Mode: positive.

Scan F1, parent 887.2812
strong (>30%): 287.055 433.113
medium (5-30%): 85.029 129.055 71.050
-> [M+H]+ of C39H50O23; a weak lead is Astrasikokioside I, CC1OC(OCC2OC(Oc3c(-c4ccc(O)cc4)oc4cc(OC5OC(C)C(O)C(O)C5O)cc(O)c4c3=O)C(OC3OC(C)C(O)C(O)C3O)C(O)C2O)C(O)C(O)C1O or something close to it. Estimated probability 0.53. Observed at 3.7 min.
Chance of each structure for C39H50O23 [M+H]+: 0.27 Astrasikokioside I, CC1OC(OCC2OC(Oc3c(-c4ccc(O)cc4)oc4cc(OC5OC(C)C(O)C(O)C5O)cc(O)c4c3=O)C(OC3OC(C)C(O)C(O)C3O)C(O)C2O)C(O)C(O)C1O | 0.07 Kaempferol 3-isorhamninoside-7-rhamnoside, CC1OC(Oc2cc(O)c3c(=O)c(OC4OC(COC5OC(C)C(OC6OC(C)C(O)C(O)C6O)C(O)C5O)C(O)C(O)C4O)c(-c4ccc(O)cc4)oc3c2)C(O)C(O)C1O | 0.04 CC1OC(Oc2cc(O)c3c(=O)c(OC4OC(COC5OC(C)C(O)C(O)C5OC5OC(C)C(O)C(O)C5O)C(O)C(O)C4O)c(-c4ccc(O)cc4)oc3c2)C(O)C(O)C1O | 0.62 other

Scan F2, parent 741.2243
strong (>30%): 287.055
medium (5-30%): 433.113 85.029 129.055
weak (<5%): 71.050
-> [M+H]+ of C33H40O19; a weak lead is CC1OC(Oc2c(-c3ccc(O)cc3)oc3cc(OC4OC(CO)C(O)C(O)C4OC4OC(C)C(O)C(O)C4O)cc(O)c3c2=O)C(O)C(O)C1O or something close to it. Class: Flavonoids. Estimated probability 0.53. Observed at 3.6 min.
Chance of each structure for C33H40O19 [M+H]+: 0.16 Kaempferol-3-Glucoside-2''-Rhamnoside-7-Rhamnoside, CC1OC(Oc2cc(O)c3c(=O)c(OC4OC(CO)C(O)C(O)C4OC4OC(C)C(O)C(O)C4O)c(-c4ccc(O)cc4)oc3c2)C(O)C(O)C1O | 0.10 CC1OC(Oc2cc(O)c3c(=O)c(OC4OC(C)C(O)C(O)C4OC4OC(CO)C(O)C(O)C4O)c(-c4ccc(O)cc4)oc3c2)C(O)C(O)C1O | 0.09 CC1OC(Oc2c(-c3ccc(O)cc3)oc3cc(OC4OC(CO)C(O)C(O)C4OC4OC(C)C(O)C(O)C4O)cc(O)c3c2=O)C(O)C(O)C1O | 0.08 CC1OC(Oc2cc(O)c3c(=O)c(OC4OC(C)C(OC5OC(CO)C(O)C(O)C5O)C(O)C4O)c(-c4ccc(O)cc4)oc3c2)C(O)C(O)C1O | 0.57 other

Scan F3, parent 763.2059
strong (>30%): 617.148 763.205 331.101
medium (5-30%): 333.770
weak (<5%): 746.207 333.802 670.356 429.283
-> Ion C33H40NaO19+, likely [M+Na]+ of C33H40O19; structure open. Estimated probability 0.74. Observed at 3.8 min.
Chance of each structure for C33H40O19 [M+Na]+: 0.19 CC1OC(OCC2OC(Oc3c(-c4ccc(O)cc4)oc4cc(C5OC(CO)C(O)C(O)C5O)cc(O)c4c3=O)C(O)C(O)C2O)C(O)C(O)C1O | 0.12 CC1OC(Oc2c(-c3ccc(O)cc3)oc3cc(OC4OC(CO)C(O)C(O)C4OC4OC(C)C(O)C(O)C4O)cc(O)c3c2=O)C(O)C(O)C1O | 0.07 CC1OC(Oc2cc(O)c3c(=O)c(O)c(-c4ccc(OC5C(CO)OC(OC6C(C)OC(O)C(O)C6O)C(O)C5O)cc4)oc3c2)C(O)C(O)C1O | 0.06 CC1OC(Oc2cc(O)c3c(=O)c(OC4OC(C)C(O)C(O)C4OC4C(O)OC(CO)C(O)C4O)c(-c4ccc(O)cc4)oc3c2)C(O)C(O)C1O | 0.56 other

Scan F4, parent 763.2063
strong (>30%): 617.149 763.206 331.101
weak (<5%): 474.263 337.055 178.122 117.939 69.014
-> Ion C33H40NaO19+, likely [M+Na]+ of C33H40O19; structure open. Estimated probability 0.74. Observed at 3.8 min.
Chance of each structure for C33H40O19 [M+Na]+: 0.20 CC1OC(Oc2c(-c3ccc(O)cc3)oc3cc(OC4OC(CO)C(O)C(O)C4OC4OC(C)C(O)C(O)C4O)cc(O)c3c2=O)C(O)C(O)C1O | 0.12 CC1OC(OCC2OC(Oc3c(-c4ccc(O)cc4)oc4cc(C5OC(CO)C(O)C(O)C5O)cc(O)c4c3=O)C(O)C(O)C2O)C(O)C(O)C1O | 0.07 CC1OC(Oc2cc(O)c3c(=O)c(O)c(-c4ccc(OC5C(CO)OC(OC6C(C)OC(O)C(O)C6O)C(O)C5O)cc4)oc3c2)C(O)C(O)C1O | 0.61 other

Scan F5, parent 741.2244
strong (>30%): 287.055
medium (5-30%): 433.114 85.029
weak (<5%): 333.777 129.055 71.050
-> [M+H]+ of C33H40O19; a weak lead is CC1OC(Oc2c(-c3ccc(O)cc3)oc3cc(OC4OC(CO)C(O)C(O)C4OC4OC(C)C(O)C(O)C4O)cc(O)c3c2=O)C(O)C(O)C1O or something close to it. Class: Flavonoids. Estimated probability 0.53. Observed at 3.6 min.
Chance of each structure for C33H40O19 [M+H]+: 0.16 Kaempferol-3-Glucoside-2''-Rhamnoside-7-Rhamnoside, CC1OC(Oc2cc(O)c3c(=O)c(OC4OC(CO)C(O)C(O)C4OC4OC(C)C(O)C(O)C4O)c(-c4ccc(O)cc4)oc3c2)C(O)C(O)C1O | 0.10 CC1OC(Oc2cc(O)c3c(=O)c(OC4OC(C)C(O)C(O)C4OC4OC(CO)C(O)C(O)C4O)c(-c4ccc(O)cc4)oc3c2)C(O)C(O)C1O | 0.09 CC1OC(Oc2c(-c3ccc(O)cc3)oc3cc(OC4OC(CO)C(O)C(O)C4OC4OC(C)C(O)C(O)C4O)cc(O)c3c2=O)C(O)C(O)C1O | 0.08 CC1OC(Oc2cc(O)c3c(=O)c(OC4OC(C)C(OC5OC(CO)C(O)C(O)C5O)C(O)C4O)c(-c4ccc(O)cc4)oc3c2)C(O)C(O)C1O | 0.57 other

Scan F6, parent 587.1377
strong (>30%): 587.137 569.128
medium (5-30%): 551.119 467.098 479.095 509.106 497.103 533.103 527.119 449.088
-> Tentatively Schaftoside, O=c1cc(-c2ccc(O)cc2)oc2c(C3OCC(O)C(O)C3O)c(O)c(C3OC(CO)C(O)C(O)C3O)c(O)c12 (C26H28O14, [M+Na]+). Class: Flavonoids. Estimated probability 0.61. Observed at 3.8 min.
Chance of each structure for C26H28O14 [M+Na]+: 0.61 Schaftoside, O=c1cc(-c2ccc(O)cc2)oc2c(C3OCC(O)C(O)C3O)c(O)c(C3OC(CO)C(O)C(O)C3O)c(O)c12 | 0.11 Isoschaftoside, O=c1cc(-c2ccc(O)cc2)oc2c(C3OC(CO)C(O)C(O)C3O)c(O)c(C3OCC(O)C(O)C3O)c(O)c12 | 0.03 COc1ccc(-c2cc(=O)c3c(O)c(C4OCC(O)C(O)C4O)c(O)c(C4OCC(O)C(O)C4O)c3o2)cc1O | 0.25 other

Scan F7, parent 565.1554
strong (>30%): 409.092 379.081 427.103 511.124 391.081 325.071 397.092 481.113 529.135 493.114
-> Ion formula C26H29O14+; adduct and structure open. Estimated probability 1.00. Observed at 3.6 min.

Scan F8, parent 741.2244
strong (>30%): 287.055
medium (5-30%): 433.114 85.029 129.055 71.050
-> [M+H]+ of C33H40O19; a weak lead is CC1OC(Oc2c(-c3ccc(O)cc3)oc3cc(OC4OC(CO)C(O)C(O)C4OC4OC(C)C(O)C(O)C4O)cc(O)c3c2=O)C(O)C(O)C1O or something close to it. Class: Flavonoids. Estimated probability 0.53. Observed at 3.5 min.
Chance of each structure for C33H40O19 [M+H]+: 0.16 Kaempferol-3-Glucoside-2''-Rhamnoside-7-Rhamnoside, CC1OC(Oc2cc(O)c3c(=O)c(OC4OC(CO)C(O)C(O)C4OC4OC(C)C(O)C(O)C4O)c(-c4ccc(O)cc4)oc3c2)C(O)C(O)C1O | 0.10 CC1OC(Oc2cc(O)c3c(=O)c(OC4OC(C)C(O)C(O)C4OC4OC(CO)C(O)C(O)C4O)c(-c4ccc(O)cc4)oc3c2)C(O)C(O)C1O | 0.09 CC1OC(Oc2c(-c3ccc(O)cc3)oc3cc(OC4OC(CO)C(O)C(O)C4OC4OC(C)C(O)C(O)C4O)cc(O)c3c2=O)C(O)C(O)C1O | 0.08 CC1OC(Oc2cc(O)c3c(=O)c(OC4OC(C)C(OC5OC(CO)C(O)C(O)C5O)C(O)C4O)c(-c4ccc(O)cc4)oc3c2)C(O)C(O)C1O | 0.57 other

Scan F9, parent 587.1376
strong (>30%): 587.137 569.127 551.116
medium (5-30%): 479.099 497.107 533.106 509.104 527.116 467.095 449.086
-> Tentatively Schaftoside, O=c1cc(-c2ccc(O)cc2)oc2c(C3OCC(O)C(O)C3O)c(O)c(C3OC(CO)C(O)C(O)C3O)c(O)c12 (C26H28O14, [M+Na]+). Class: Flavonoids. Estimated probability 0.61. Observed at 3.8 min.
Chance of each structure for C26H28O14 [M+Na]+: 0.61 Schaftoside, O=c1cc(-c2ccc(O)cc2)oc2c(C3OCC(O)C(O)C3O)c(O)c(C3OC(CO)C(O)C(O)C3O)c(O)c12 | 0.11 Isoschaftoside, O=c1cc(-c2ccc(O)cc2)oc2c(C3OC(CO)C(O)C(O)C3O)c(O)c(C3OCC(O)C(O)C3O)c(O)c12 | 0.03 COc1ccc(-c2cc(=O)c3c(O)c(C4OCC(O)C(O)C4O)c(O)c(C4OCC(O)C(O)C4O)c3o2)cc1O | 0.25 other

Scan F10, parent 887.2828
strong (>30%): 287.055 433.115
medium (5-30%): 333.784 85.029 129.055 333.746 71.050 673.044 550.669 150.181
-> [M+H]+ of C39H50O23; a weak lead is Astrasikokioside I, CC1OC(OCC2OC(Oc3c(-c4ccc(O)cc4)oc4cc(OC5OC(C)C(O)C(O)C5O)cc(O)c4c3=O)C(OC3OC(C)C(O)C(O)C3O)C(O)C2O)C(O)C(O)C1O or something close to it. Class: Flavonoids. Estimated probability 0.52. Observed at 3.5 min.
Chance of each structure for C39H50O23 [M+H]+: 0.27 Astrasikokioside I, CC1OC(OCC2OC(Oc3c(-c4ccc(O)cc4)oc4cc(OC5OC(C)C(O)C(O)C5O)cc(O)c4c3=O)C(OC3OC(C)C(O)C(O)C3O)C(O)C2O)C(O)C(O)C1O | 0.07 Kaempferol 3-isorhamninoside-7-rhamnoside, CC1OC(Oc2cc(O)c3c(=O)c(OC4OC(COC5OC(C)C(OC6OC(C)C(O)C(O)C6O)C(O)C5O)C(O)C(O)C4O)c(-c4ccc(O)cc4)oc3c2)C(O)C(O)C1O | 0.04 CC1OC(Oc2cc(O)c3c(=O)c(OC4OC(COC5OC(C)C(O)C(O)C5OC5OC(C)C(O)C(O)C5O)C(O)C(O)C4O)c(-c4ccc(O)cc4)oc3c2)C(O)C(O)C1O | 0.62 other

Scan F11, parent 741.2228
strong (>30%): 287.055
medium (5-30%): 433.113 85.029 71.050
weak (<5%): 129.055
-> [M+H]+ of C33H40O19; a weak lead is CC1OC(Oc2c(-c3ccc(O)cc3)oc3cc(OC4OC(CO)C(O)C(O)C4OC4OC(C)C(O)C(O)C4O)cc(O)c3c2=O)C(O)C(O)C1O or something close to it. Class: Flavonoids. Estimated probability 0.53. Observed at 3.7 min.
Chance of each structure for C33H40O19 [M+H]+: 0.16 Kaempferol-3-Glucoside-2''-Rhamnoside-7-Rhamnoside, CC1OC(Oc2cc(O)c3c(=O)c(OC4OC(CO)C(O)C(O)C4OC4OC(C)C(O)C(O)C4O)c(-c4ccc(O)cc4)oc3c2)C(O)C(O)C1O | 0.10 CC1OC(Oc2cc(O)c3c(=O)c(OC4OC(C)C(O)C(O)C4OC4OC(CO)C(O)C(O)C4O)c(-c4ccc(O)cc4)oc3c2)C(O)C(O)C1O | 0.09 CC1OC(Oc2c(-c3ccc(O)cc3)oc3cc(OC4OC(CO)C(O)C(O)C4OC4OC(C)C(O)C(O)C4O)cc(O)c3c2=O)C(O)C(O)C1O | 0.08 CC1OC(Oc2cc(O)c3c(=O)c(OC4OC(C)C(OC5OC(CO)C(O)C(O)C5O)C(O)C4O)c(-c4ccc(O)cc4)oc3c2)C(O)C(O)C1O | 0.57 other

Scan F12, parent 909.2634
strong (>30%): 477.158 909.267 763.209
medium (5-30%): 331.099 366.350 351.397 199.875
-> [M+Na]+ of C39H50O23; a weak lead is Kaempferol 3-isorhamninoside-7-rhamnoside, CC1OC(Oc2cc(O)c3c(=O)c(OC4OC(COC5OC(C)C(OC6OC(C)C(O)C(O)C6O)C(O)C5O)C(O)C(O)C4O)c(-c4ccc(O)cc4)oc3c2)C(O)C(O)C1O or something close to it. Estimated probability 0.52. Observed at 3.7 min.
Chance of each structure for C39H50O23 [M+Na]+: 0.12 Astrasikokioside I, CC1OC(OCC2OC(Oc3c(-c4ccc(O)cc4)oc4cc(OC5OC(C)C(O)C(O)C5O)cc(O)c4c3=O)C(OC3OC(C)C(O)C(O)C3O)C(O)C2O)C(O)C(O)C1O | 0.04 Kaempferol 3-isorhamninoside-7-rhamnoside, CC1OC(Oc2cc(O)c3c(=O)c(OC4OC(COC5OC(C)C(OC6OC(C)C(O)C(O)C6O)C(O)C5O)C(O)C(O)C4O)c(-c4ccc(O)cc4)oc3c2)C(O)C(O)C1O | 0.84 other

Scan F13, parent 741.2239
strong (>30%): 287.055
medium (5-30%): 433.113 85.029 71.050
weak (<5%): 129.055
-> [M+H]+ of C33H40O19; a weak lead is CC1OC(Oc2c(-c3ccc(O)cc3)oc3cc(OC4OC(CO)C(O)C(O)C4OC4OC(C)C(O)C(O)C4O)cc(O)c3c2=O)C(O)C(O)C1O or something close to it. Class: Flavonoids. Estimated probability 0.53. Observed at 3.8 min.
Chance of each structure for C33H40O19 [M+H]+: 0.16 Kaempferol-3-Glucoside-2''-Rhamnoside-7-Rhamnoside, CC1OC(Oc2cc(O)c3c(=O)c(OC4OC(CO)C(O)C(O)C4OC4OC(C)C(O)C(O)C4O)c(-c4ccc(O)cc4)oc3c2)C(O)C(O)C1O | 0.10 CC1OC(Oc2cc(O)c3c(=O)c(OC4OC(C)C(O)C(O)C4OC4OC(CO)C(O)C(O)C4O)c(-c4ccc(O)cc4)oc3c2)C(O)C(O)C1O | 0.09 CC1OC(Oc2c(-c3ccc(O)cc3)oc3cc(OC4OC(CO)C(O)C(O)C4OC4OC(C)C(O)C(O)C4O)cc(O)c3c2=O)C(O)C(O)C1O | 0.08 CC1OC(Oc2cc(O)c3c(=O)c(OC4OC(C)C(OC5OC(CO)C(O)C(O)C5O)C(O)C4O)c(-c4ccc(O)cc4)oc3c2)C(O)C(O)C1O | 0.57 other

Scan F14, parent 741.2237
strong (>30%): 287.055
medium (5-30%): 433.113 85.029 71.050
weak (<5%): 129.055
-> [M+H]+ of C33H40O19; a weak lead is CC1OC(Oc2c(-c3ccc(O)cc3)oc3cc(OC4OC(CO)C(O)C(O)C4OC4OC(C)C(O)C(O)C4O)cc(O)c3c2=O)C(O)C(O)C1O or something close to it. Class: Flavonoids. Estimated probability 0.53. Observed at 3.8 min.
Chance of each structure for C33H40O19 [M+H]+: 0.16 Kaempferol-3-Glucoside-2''-Rhamnoside-7-Rhamnoside, CC1OC(Oc2cc(O)c3c(=O)c(OC4OC(CO)C(O)C(O)C4OC4OC(C)C(O)C(O)C4O)c(-c4ccc(O)cc4)oc3c2)C(O)C(O)C1O | 0.10 CC1OC(Oc2cc(O)c3c(=O)c(OC4OC(C)C(O)C(O)C4OC4OC(CO)C(O)C(O)C4O)c(-c4ccc(O)cc4)oc3c2)C(O)C(O)C1O | 0.09 CC1OC(Oc2c(-c3ccc(O)cc3)oc3cc(OC4OC(CO)C(O)C(O)C4OC4OC(C)C(O)C(O)C4O)cc(O)c3c2=O)C(O)C(O)C1O | 0.08 CC1OC(Oc2cc(O)c3c(=O)c(OC4OC(C)C(OC5OC(CO)C(O)C(O)C5O)C(O)C4O)c(-c4ccc(O)cc4)oc3c2)C(O)C(O)C1O | 0.57 other

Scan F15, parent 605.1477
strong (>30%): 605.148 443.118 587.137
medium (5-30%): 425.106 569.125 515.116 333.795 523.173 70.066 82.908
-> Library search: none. No confident formula. Mass differences fit H2O to 587.137. Low-mass fragments fit 70.066 C4H8N+. Often a marker: 70.066 (proline immonium); isomers are possible. Observed at 3.7 min.

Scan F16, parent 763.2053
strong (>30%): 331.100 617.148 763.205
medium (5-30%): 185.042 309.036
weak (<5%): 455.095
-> [M+Na]+ of C33H40O19; a weak lead is CC1OC(Oc2c(-c3ccc(O)cc3)oc3cc(OC4OC(CO)C(O)C(O)C4OC4OC(C)C(O)C(O)C4O)cc(O)c3c2=O)C(O)C(O)C1O or something close to it. Class: Flavonoids. Estimated probability 0.53. Observed at 3.7 min.
Chance of each structure for C33H40O19 [M+Na]+: 0.30 CC1OC(Oc2c(-c3ccc(O)cc3)oc3cc(OC4OC(CO)C(O)C(O)C4OC4OC(C)C(O)C(O)C4O)cc(O)c3c2=O)C(O)C(O)C1O | 0.23 Kaempferol-3-Glucoside-2''-Rhamnoside-7-Rhamnoside, CC1OC(Oc2cc(O)c3c(=O)c(OC4OC(CO)C(O)C(O)C4OC4OC(C)C(O)C(O)C4O)c(-c4ccc(O)cc4)oc3c2)C(O)C(O)C1O | 0.19 Kaempferol-3-O-robinoside-7-O-rhamnoside, CC1OC(OCC2OC(Oc3c(-c4ccc(O)cc4)oc4cc(OC5OC(C)C(O)C(O)C5O)cc(O)c4c3=O)C(O)C(O)C2O)C(O)C(O)C1O | 0.28 other

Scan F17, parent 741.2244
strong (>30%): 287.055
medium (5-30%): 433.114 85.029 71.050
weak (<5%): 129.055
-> [M+H]+ of C33H40O19; a weak lead is CC1OC(Oc2c(-c3ccc(O)cc3)oc3cc(OC4OC(CO)C(O)C(O)C4OC4OC(C)C(O)C(O)C4O)cc(O)c3c2=O)C(O)C(O)C1O or something close to it. Estimated probability 0.53. Observed at 3.5 min.
Chance of each structure for C33H40O19 [M+H]+: 0.16 Kaempferol-3-Glucoside-2''-Rhamnoside-7-Rhamnoside, CC1OC(Oc2cc(O)c3c(=O)c(OC4OC(CO)C(O)C(O)C4OC4OC(C)C(O)C(O)C4O)c(-c4ccc(O)cc4)oc3c2)C(O)C(O)C1O | 0.10 CC1OC(Oc2cc(O)c3c(=O)c(OC4OC(C)C(O)C(O)C4OC4OC(CO)C(O)C(O)C4O)c(-c4ccc(O)cc4)oc3c2)C(O)C(O)C1O | 0.09 CC1OC(Oc2c(-c3ccc(O)cc3)oc3cc(OC4OC(CO)C(O)C(O)C4OC4OC(C)C(O)C(O)C4O)cc(O)c3c2=O)C(O)C(O)C1O | 0.08 CC1OC(Oc2cc(O)c3c(=O)c(OC4OC(C)C(OC5OC(CO)C(O)C(O)C5O)C(O)C4O)c(-c4ccc(O)cc4)oc3c2)C(O)C(O)C1O | 0.57 other

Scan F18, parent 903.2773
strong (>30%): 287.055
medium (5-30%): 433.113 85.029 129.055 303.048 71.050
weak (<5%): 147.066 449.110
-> [M+H]+ of C39H50O24; a weak lead is CC1OC(OCC2OC(OC3C(Oc4c(-c5ccc(O)cc5)oc5cc(OC6OC(C)C(O)C(O)C6O)cc(O)c5c4=O)OC(CO)C(O)C3O)C(O)C(O)C2O)C(O)C(O)C1O or something close to it. Class: Flavonoids. Estimated probability 0.53. Observed at 3.6 min.
Chance of each structure for C39H50O24 [M+H]+: 0.13 CC1OC(Oc2c(-c3ccc(O)cc3)oc3cc(OC4OC(C)C(O)C(O)C4OC4OC(CO)C(O)C(O)C4OC4OC(CO)C(O)C(O)C4O)cc(O)c3c2=O)C(O)C(O)C1O | 0.08 CC1OC(OCC2OC(OC3C(Oc4c(-c5ccc(O)cc5)oc5cc(OC6OC(C)C(O)C(O)C6O)cc(O)c5c4=O)OC(CO)C(O)C3O)C(O)C(O)C2O)C(O)C(O)C1O | 0.07 CC1OC(OC2C(O)C(C)OC(Oc3cc(O)c4c(=O)c(OC5OC(COC6OC(CO)C(O)C(O)C6O)C(O)C(O)C5O)c(-c5ccc(O)cc5)oc4c3)C2O)C(O)C(O)C1O | 0.04 CC1OC(Oc2cc(O)c3c(=O)c(OC4OC(C)C(OC5OC(CO)C(O)C(O)C5O)C(O)C4O)c(-c4ccc(O)cc4)oc3c2)C(O)C(O)C1OC1OC(CO)C(O)C(O)C1O | 0.68 other

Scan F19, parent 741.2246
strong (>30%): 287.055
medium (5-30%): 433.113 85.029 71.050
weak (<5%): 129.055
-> [M+H]+ of C33H40O19; a weak lead is CC1OC(Oc2c(-c3ccc(O)cc3)oc3cc(OC4OC(CO)C(O)C(O)C4OC4OC(C)C(O)C(O)C4O)cc(O)c3c2=O)C(O)C(O)C1O or something close to it. Class: Flavonoids. Estimated probability 0.53. Observed at 3.6 min.
Chance of each structure for C33H40O19 [M+H]+: 0.16 Kaempferol-3-Glucoside-2''-Rhamnoside-7-Rhamnoside, CC1OC(Oc2cc(O)c3c(=O)c(OC4OC(CO)C(O)C(O)C4OC4OC(C)C(O)C(O)C4O)c(-c4ccc(O)cc4)oc3c2)C(O)C(O)C1O | 0.10 CC1OC(Oc2cc(O)c3c(=O)c(OC4OC(C)C(O)C(O)C4OC4OC(CO)C(O)C(O)C4O)c(-c4ccc(O)cc4)oc3c2)C(O)C(O)C1O | 0.09 CC1OC(Oc2c(-c3ccc(O)cc3)oc3cc(OC4OC(CO)C(O)C(O)C4OC4OC(C)C(O)C(O)C4O)cc(O)c3c2=O)C(O)C(O)C1O | 0.08 CC1OC(Oc2cc(O)c3c(=O)c(OC4OC(C)C(OC5OC(CO)C(O)C(O)C5O)C(O)C4O)c(-c4ccc(O)cc4)oc3c2)C(O)C(O)C1O | 0.57 other

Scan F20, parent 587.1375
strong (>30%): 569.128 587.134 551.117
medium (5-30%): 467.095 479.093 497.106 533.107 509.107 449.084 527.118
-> Tentatively Schaftoside, O=c1cc(-c2ccc(O)cc2)oc2c(C3OCC(O)C(O)C3O)c(O)c(C3OC(CO)C(O)C(O)C3O)c(O)c12 (C26H28O14, [M+Na]+). Class: Flavonoids. Estimated probability 0.62. Observed at 3.8 min.
Chance of each structure for C26H28O14 [M+Na]+: 0.62 Schaftoside, O=c1cc(-c2ccc(O)cc2)oc2c(C3OCC(O)C(O)C3O)c(O)c(C3OC(CO)C(O)C(O)C3O)c(O)c12 | 0.11 Isoschaftoside, O=c1cc(-c2ccc(O)cc2)oc2c(C3OC(CO)C(O)C(O)C3O)c(O)c(C3OCC(O)C(O)C3O)c(O)c12 | 0.03 COc1ccc(-c2cc(=O)c3c(O)c(C4OCC(O)C(O)C4O)c(O)c(C4OCC(O)C(O)C4O)c3o2)cc1O | 0.24 other

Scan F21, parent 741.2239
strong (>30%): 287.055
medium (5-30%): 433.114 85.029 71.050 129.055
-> [M+H]+ of C33H40O19; a weak lead is CC1OC(Oc2c(-c3ccc(O)cc3)oc3cc(OC4OC(CO)C(O)C(O)C4OC4OC(C)C(O)C(O)C4O)cc(O)c3c2=O)C(O)C(O)C1O or something close to it. Class: Flavonoids. Estimated probability 0.53. Observed at 3.7 min.
Chance of each structure for C33H40O19 [M+H]+: 0.16 Kaempferol-3-Glucoside-2''-Rhamnoside-7-Rhamnoside, CC1OC(Oc2cc(O)c3c(=O)c(OC4OC(CO)C(O)C(O)C4OC4OC(C)C(O)C(O)C4O)c(-c4ccc(O)cc4)oc3c2)C(O)C(O)C1O | 0.10 CC1OC(Oc2cc(O)c3c(=O)c(OC4OC(C)C(O)C(O)C4OC4OC(CO)C(O)C(O)C4O)c(-c4ccc(O)cc4)oc3c2)C(O)C(O)C1O | 0.09 CC1OC(Oc2c(-c3ccc(O)cc3)oc3cc(OC4OC(CO)C(O)C(O)C4OC4OC(C)C(O)C(O)C4O)cc(O)c3c2=O)C(O)C(O)C1O | 0.08 CC1OC(Oc2cc(O)c3c(=O)c(OC4OC(C)C(OC5OC(CO)C(O)C(O)C5O)C(O)C4O)c(-c4ccc(O)cc4)oc3c2)C(O)C(O)C1O | 0.57 other

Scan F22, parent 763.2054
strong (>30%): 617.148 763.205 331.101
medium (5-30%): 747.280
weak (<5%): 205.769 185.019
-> [M+Na]+ of C33H40O19; a weak lead is CC1OC(Oc2c(-c3ccc(O)cc3)oc3cc(OC4OC(CO)C(O)C(O)C4OC4OC(C)C(O)C(O)C4O)cc(O)c3c2=O)C(O)C(O)C1O or something close to it. Class: Flavonoids. Estimated probability 0.51. Observed at 3.9 min.
Chance of each structure for C33H40O19 [M+Na]+: 0.28 CC1OC(Oc2c(-c3ccc(O)cc3)oc3cc(OC4OC(CO)C(O)C(O)C4OC4OC(C)C(O)C(O)C4O)cc(O)c3c2=O)C(O)C(O)C1O | 0.11 CC1OC(OCC2OC(Oc3c(-c4ccc(O)cc4)oc4cc(C5OC(CO)C(O)C(O)C5O)cc(O)c4c3=O)C(O)C(O)C2O)C(O)C(O)C1O | 0.06 CC1OC(Oc2cc(O)c3c(=O)c(O)c(-c4ccc(OC5C(CO)OC(OC6C(C)OC(O)C(O)C6O)C(O)C5O)cc4)oc3c2)C(O)C(O)C1O | 0.55 other

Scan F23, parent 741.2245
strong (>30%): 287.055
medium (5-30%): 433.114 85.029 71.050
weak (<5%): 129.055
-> [M+H]+ of C33H40O19; a weak lead is CC1OC(Oc2c(-c3ccc(O)cc3)oc3cc(OC4OC(CO)C(O)C(O)C4OC4OC(C)C(O)C(O)C4O)cc(O)c3c2=O)C(O)C(O)C1O or something close to it. Estimated probability 0.53. Observed at 3.6 min.
Chance of each structure for C33H40O19 [M+H]+: 0.16 Kaempferol-3-Glucoside-2''-Rhamnoside-7-Rhamnoside, CC1OC(Oc2cc(O)c3c(=O)c(OC4OC(CO)C(O)C(O)C4OC4OC(C)C(O)C(O)C4O)c(-c4ccc(O)cc4)oc3c2)C(O)C(O)C1O | 0.10 CC1OC(Oc2cc(O)c3c(=O)c(OC4OC(C)C(O)C(O)C4OC4OC(CO)C(O)C(O)C4O)c(-c4ccc(O)cc4)oc3c2)C(O)C(O)C1O | 0.09 CC1OC(Oc2c(-c3ccc(O)cc3)oc3cc(OC4OC(CO)C(O)C(O)C4OC4OC(C)C(O)C(O)C4O)cc(O)c3c2=O)C(O)C(O)C1O | 0.08 CC1OC(Oc2cc(O)c3c(=O)c(OC4OC(C)C(OC5OC(CO)C(O)C(O)C5O)C(O)C4O)c(-c4ccc(O)cc4)oc3c2)C(O)C(O)C1O | 0.57 other

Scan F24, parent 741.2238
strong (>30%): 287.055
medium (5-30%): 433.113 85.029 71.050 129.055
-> [M+H]+ of C33H40O19; a weak lead is CC1OC(Oc2c(-c3ccc(O)cc3)oc3cc(OC4OC(CO)C(O)C(O)C4OC4OC(C)C(O)C(O)C4O)cc(O)c3c2=O)C(O)C(O)C1O or something close to it. Class: Flavonoids. Estimated probability 0.53. Observed at 3.8 min.
Chance of each structure for C33H40O19 [M+H]+: 0.16 Kaempferol-3-Glucoside-2''-Rhamnoside-7-Rhamnoside, CC1OC(Oc2cc(O)c3c(=O)c(OC4OC(CO)C(O)C(O)C4OC4OC(C)C(O)C(O)C4O)c(-c4ccc(O)cc4)oc3c2)C(O)C(O)C1O | 0.10 CC1OC(Oc2cc(O)c3c(=O)c(OC4OC(C)C(O)C(O)C4OC4OC(CO)C(O)C(O)C4O)c(-c4ccc(O)cc4)oc3c2)C(O)C(O)C1O | 0.09 CC1OC(Oc2c(-c3ccc(O)cc3)oc3cc(OC4OC(CO)C(O)C(O)C4OC4OC(C)C(O)C(O)C4O)cc(O)c3c2=O)C(O)C(O)C1O | 0.08 CC1OC(Oc2cc(O)c3c(=O)c(OC4OC(C)C(OC5OC(CO)C(O)C(O)C5O)C(O)C4O)c(-c4ccc(O)cc4)oc3c2)C(O)C(O)C1O | 0.57 other

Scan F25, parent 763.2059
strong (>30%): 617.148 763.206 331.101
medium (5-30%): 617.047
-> Ion C33H40NaO19+, likely [M+Na]+ of C33H40O19; structure open. Class: Flavonoids. Estimated probability 0.74. Observed at 3.8 min.
Chance of each structure for C33H40O19 [M+Na]+: 0.20 CC1OC(Oc2c(-c3ccc(O)cc3)oc3cc(OC4OC(CO)C(O)C(O)C4OC4OC(C)C(O)C(O)C4O)cc(O)c3c2=O)C(O)C(O)C1O | 0.13 CC1OC(OCC2OC(Oc3c(-c4ccc(O)cc4)oc4cc(C5OC(CO)C(O)C(O)C5O)cc(O)c4c3=O)C(O)C(O)C2O)C(O)C(O)C1O | 0.07 CC1OC(Oc2cc(O)c3c(=O)c(O)c(-c4ccc(OC5C(CO)OC(OC6C(C)OC(O)C(O)C6O)C(O)C5O)cc4)oc3c2)C(O)C(O)C1O | 0.03 CC1OC(OC2C(OCC3OC(c4c(-c5ccc(O)c(O)c5)oc5cc(O)cc(O)c5c4=O)C(O)C(O)C3O)OC(C)C(O)C2O)C(O)C(O)C1O | 0.57 other

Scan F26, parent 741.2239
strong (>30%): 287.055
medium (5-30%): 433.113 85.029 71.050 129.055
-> [M+H]+ of C33H40O19; a weak lead is CC1OC(Oc2c(-c3ccc(O)cc3)oc3cc(OC4OC(CO)C(O)C(O)C4OC4OC(C)C(O)C(O)C4O)cc(O)c3c2=O)C(O)C(O)C1O or something close to it. Class: Flavonoids. Estimated probability 0.53. Observed at 3.8 min.
Chance of each structure for C33H40O19 [M+H]+: 0.16 Kaempferol-3-Glucoside-2''-Rhamnoside-7-Rhamnoside, CC1OC(Oc2cc(O)c3c(=O)c(OC4OC(CO)C(O)C(O)C4OC4OC(C)C(O)C(O)C4O)c(-c4ccc(O)cc4)oc3c2)C(O)C(O)C1O | 0.10 CC1OC(Oc2cc(O)c3c(=O)c(OC4OC(C)C(O)C(O)C4OC4OC(CO)C(O)C(O)C4O)c(-c4ccc(O)cc4)oc3c2)C(O)C(O)C1O | 0.09 CC1OC(Oc2c(-c3ccc(O)cc3)oc3cc(OC4OC(CO)C(O)C(O)C4OC4OC(C)C(O)C(O)C4O)cc(O)c3c2=O)C(O)C(O)C1O | 0.08 CC1OC(Oc2cc(O)c3c(=O)c(OC4OC(C)C(OC5OC(CO)C(O)C(O)C5O)C(O)C4O)c(-c4ccc(O)cc4)oc3c2)C(O)C(O)C1O | 0.57 other

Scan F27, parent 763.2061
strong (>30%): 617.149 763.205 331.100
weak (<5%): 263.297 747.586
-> [M+Na]+ of C33H40O19; a weak lead is CC1OC(Oc2c(-c3ccc(O)cc3)oc3cc(OC4OC(CO)C(O)C(O)C4OC4OC(C)C(O)C(O)C4O)cc(O)c3c2=O)C(O)C(O)C1O or something close to it. Class: Flavonoids. Estimated probability 0.51. Observed at 3.8 min.
Chance of each structure for C33H40O19 [M+Na]+: 0.28 CC1OC(Oc2c(-c3ccc(O)cc3)oc3cc(OC4OC(CO)C(O)C(O)C4OC4OC(C)C(O)C(O)C4O)cc(O)c3c2=O)C(O)C(O)C1O | 0.09 CC1OC(OCC2OC(Oc3c(-c4ccc(O)cc4)oc4cc(C5OC(CO)C(O)C(O)C5O)cc(O)c4c3=O)C(O)C(O)C2O)C(O)C(O)C1O | 0.06 CC1OC(Oc2cc(O)c3c(=O)c(O)c(-c4ccc(OC5C(CO)OC(OC6C(C)OC(O)C(O)C6O)C(O)C5O)cc4)oc3c2)C(O)C(O)C1O | 0.57 other

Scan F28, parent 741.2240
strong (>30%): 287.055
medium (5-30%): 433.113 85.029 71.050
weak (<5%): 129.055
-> [M+H]+ of C33H40O19; a weak lead is CC1OC(Oc2c(-c3ccc(O)cc3)oc3cc(OC4OC(CO)C(O)C(O)C4OC4OC(C)C(O)C(O)C4O)cc(O)c3c2=O)C(O)C(O)C1O or something close to it. Class: Flavonoids. Estimated probability 0.53. Observed at 3.7 min.
Chance of each structure for C33H40O19 [M+H]+: 0.16 Kaempferol-3-Glucoside-2''-Rhamnoside-7-Rhamnoside, CC1OC(Oc2cc(O)c3c(=O)c(OC4OC(CO)C(O)C(O)C4OC4OC(C)C(O)C(O)C4O)c(-c4ccc(O)cc4)oc3c2)C(O)C(O)C1O | 0.10 CC1OC(Oc2cc(O)c3c(=O)c(OC4OC(C)C(O)C(O)C4OC4OC(CO)C(O)C(O)C4O)c(-c4ccc(O)cc4)oc3c2)C(O)C(O)C1O | 0.09 CC1OC(Oc2c(-c3ccc(O)cc3)oc3cc(OC4OC(CO)C(O)C(O)C4OC4OC(C)C(O)C(O)C4O)cc(O)c3c2=O)C(O)C(O)C1O | 0.08 CC1OC(Oc2cc(O)c3c(=O)c(OC4OC(C)C(OC5OC(CO)C(O)C(O)C5O)C(O)C4O)c(-c4ccc(O)cc4)oc3c2)C(O)C(O)C1O | 0.57 other

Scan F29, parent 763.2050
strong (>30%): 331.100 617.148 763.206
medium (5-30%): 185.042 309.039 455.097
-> [M+Na]+ of C33H40O19; a weak lead is CC1OC(Oc2c(-c3ccc(O)cc3)oc3cc(OC4OC(CO)C(O)C(O)C4OC4OC(C)C(O)C(O)C4O)cc(O)c3c2=O)C(O)C(O)C1O or something close to it. Estimated probability 0.53. Observed at 3.7 min.
Chance of each structure for C33H40O19 [M+Na]+: 0.30 CC1OC(Oc2c(-c3ccc(O)cc3)oc3cc(OC4OC(CO)C(O)C(O)C4OC4OC(C)C(O)C(O)C4O)cc(O)c3c2=O)C(O)C(O)C1O | 0.23 Kaempferol-3-Glucoside-2''-Rhamnoside-7-Rhamnoside, CC1OC(Oc2cc(O)c3c(=O)c(OC4OC(CO)C(O)C(O)C4OC4OC(C)C(O)C(O)C4O)c(-c4ccc(O)cc4)oc3c2)C(O)C(O)C1O | 0.19 Kaempferol-3-O-robinoside-7-O-rhamnoside, CC1OC(OCC2OC(Oc3c(-c4ccc(O)cc4)oc4cc(OC5OC(C)C(O)C(O)C5O)cc(O)c4c3=O)C(O)C(O)C2O)C(O)C(O)C1O | 0.28 other

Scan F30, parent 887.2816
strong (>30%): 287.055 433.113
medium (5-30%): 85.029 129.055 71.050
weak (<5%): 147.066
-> [M+H]+ of C39H50O23; a weak lead is Astrasikokioside I, CC1OC(OCC2OC(Oc3c(-c4ccc(O)cc4)oc4cc(OC5OC(C)C(O)C(O)C5O)cc(O)c4c3=O)C(OC3OC(C)C(O)C(O)C3O)C(O)C2O)C(O)C(O)C1O or something close to it. Estimated probability 0.53. Observed at 3.7 min.
Chance of each structure for C39H50O23 [M+H]+: 0.27 Astrasikokioside I, CC1OC(OCC2OC(Oc3c(-c4ccc(O)cc4)oc4cc(OC5OC(C)C(O)C(O)C5O)cc(O)c4c3=O)C(OC3OC(C)C(O)C(O)C3O)C(O)C2O)C(O)C(O)C1O | 0.07 Kaempferol 3-isorhamninoside-7-rhamnoside, CC1OC(Oc2cc(O)c3c(=O)c(OC4OC(COC5OC(C)C(OC6OC(C)C(O)C(O)C6O)C(O)C5O)C(O)C(O)C4O)c(-c4ccc(O)cc4)oc3c2)C(O)C(O)C1O | 0.04 CC1OC(Oc2cc(O)c3c(=O)c(OC4OC(COC5OC(C)C(O)C(O)C5OC5OC(C)C(O)C(O)C5O)C(O)C(O)C4O)c(-c4ccc(O)cc4)oc3c2)C(O)C(O)C1O | 0.62 other

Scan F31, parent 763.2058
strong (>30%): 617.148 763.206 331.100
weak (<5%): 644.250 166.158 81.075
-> [M+Na]+ of C33H40O19; a weak lead is CC1OC(Oc2c(-c3ccc(O)cc3)oc3cc(OC4OC(CO)C(O)C(O)C4OC4OC(C)C(O)C(O)C4O)cc(O)c3c2=O)C(O)C(O)C1O or something close to it. Class: Flavonoids. Estimated probability 0.51. Observed at 3.8 min.
Chance of each structure for C33H40O19 [M+Na]+: 0.28 CC1OC(Oc2c(-c3ccc(O)cc3)oc3cc(OC4OC(CO)C(O)C(O)C4OC4OC(C)C(O)C(O)C4O)cc(O)c3c2=O)C(O)C(O)C1O | 0.11 CC1OC(OCC2OC(Oc3c(-c4ccc(O)cc4)oc4cc(C5OC(CO)C(O)C(O)C5O)cc(O)c4c3=O)C(O)C(O)C2O)C(O)C(O)C1O | 0.07 CC1OC(Oc2cc(O)c3c(=O)c(O)c(-c4ccc(OC5C(CO)OC(OC6C(C)OC(O)C(O)C6O)C(O)C5O)cc4)oc3c2)C(O)C(O)C1O | 0.54 other

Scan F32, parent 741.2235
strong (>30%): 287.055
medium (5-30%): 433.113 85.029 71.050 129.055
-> [M+H]+ of C33H40O19; a weak lead is CC1OC(Oc2c(-c3ccc(O)cc3)oc3cc(OC4OC(CO)C(O)C(O)C4OC4OC(C)C(O)C(O)C4O)cc(O)c3c2=O)C(O)C(O)C1O or something close to it. Class: Flavonoids. Estimated probability 0.53. Observed at 3.7 min.
Chance of each structure for C33H40O19 [M+H]+: 0.16 Kaempferol-3-Glucoside-2''-Rhamnoside-7-Rhamnoside, CC1OC(Oc2cc(O)c3c(=O)c(OC4OC(CO)C(O)C(O)C4OC4OC(C)C(O)C(O)C4O)c(-c4ccc(O)cc4)oc3c2)C(O)C(O)C1O | 0.10 CC1OC(Oc2cc(O)c3c(=O)c(OC4OC(C)C(O)C(O)C4OC4OC(CO)C(O)C(O)C4O)c(-c4ccc(O)cc4)oc3c2)C(O)C(O)C1O | 0.09 CC1OC(Oc2c(-c3ccc(O)cc3)oc3cc(OC4OC(CO)C(O)C(O)C4OC4OC(C)C(O)C(O)C4O)cc(O)c3c2=O)C(O)C(O)C1O | 0.08 CC1OC(Oc2cc(O)c3c(=O)c(OC4OC(C)C(OC5OC(CO)C(O)C(O)C5O)C(O)C4O)c(-c4ccc(O)cc4)oc3c2)C(O)C(O)C1O | 0.57 other

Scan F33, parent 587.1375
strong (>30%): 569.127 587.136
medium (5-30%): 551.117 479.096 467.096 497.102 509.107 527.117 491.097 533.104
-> Tentatively Schaftoside, O=c1cc(-c2ccc(O)cc2)oc2c(C3OCC(O)C(O)C3O)c(O)c(C3OC(CO)C(O)C(O)C3O)c(O)c12 (C26H28O14, [M+Na]+). Class: Flavonoids. Estimated probability 0.62. Observed at 3.8 min.
Chance of each structure for C26H28O14 [M+Na]+: 0.62 Schaftoside, O=c1cc(-c2ccc(O)cc2)oc2c(C3OCC(O)C(O)C3O)c(O)c(C3OC(CO)C(O)C(O)C3O)c(O)c12 | 0.11 Isoschaftoside, O=c1cc(-c2ccc(O)cc2)oc2c(C3OC(CO)C(O)C(O)C3O)c(O)c(C3OCC(O)C(O)C3O)c(O)c12 | 0.03 COc1ccc(-c2cc(=O)c3c(O)c(C4OCC(O)C(O)C4O)c(O)c(C4OCC(O)C(O)C4O)c3o2)cc1O | 0.24 other

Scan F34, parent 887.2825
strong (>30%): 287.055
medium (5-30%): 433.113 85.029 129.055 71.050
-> [M+H]+ of C39H50O23; a weak lead is Astrasikokioside I, CC1OC(OCC2OC(Oc3c(-c4ccc(O)cc4)oc4cc(OC5OC(C)C(O)C(O)C5O)cc(O)c4c3=O)C(OC3OC(C)C(O)C(O)C3O)C(O)C2O)C(O)C(O)C1O or something close to it. Class: Flavonoids. Estimated probability 0.53. Observed at 3.6 min.
Chance of each structure for C39H50O23 [M+H]+: 0.27 Astrasikokioside I, CC1OC(OCC2OC(Oc3c(-c4ccc(O)cc4)oc4cc(OC5OC(C)C(O)C(O)C5O)cc(O)c4c3=O)C(OC3OC(C)C(O)C(O)C3O)C(O)C2O)C(O)C(O)C1O | 0.07 Kaempferol 3-isorhamninoside-7-rhamnoside, CC1OC(Oc2cc(O)c3c(=O)c(OC4OC(COC5OC(C)C(OC6OC(C)C(O)C(O)C6O)C(O)C5O)C(O)C(O)C4O)c(-c4ccc(O)cc4)oc3c2)C(O)C(O)C1O | 0.04 CC1OC(Oc2cc(O)c3c(=O)c(OC4OC(COC5OC(C)C(O)C(O)C5OC5OC(C)C(O)C(O)C5O)C(O)C(O)C4O)c(-c4ccc(O)cc4)oc3c2)C(O)C(O)C1O | 0.62 other

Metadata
Organism or sample type: Melilotus officinalis
Instrument: Orbitrap Fusion
Study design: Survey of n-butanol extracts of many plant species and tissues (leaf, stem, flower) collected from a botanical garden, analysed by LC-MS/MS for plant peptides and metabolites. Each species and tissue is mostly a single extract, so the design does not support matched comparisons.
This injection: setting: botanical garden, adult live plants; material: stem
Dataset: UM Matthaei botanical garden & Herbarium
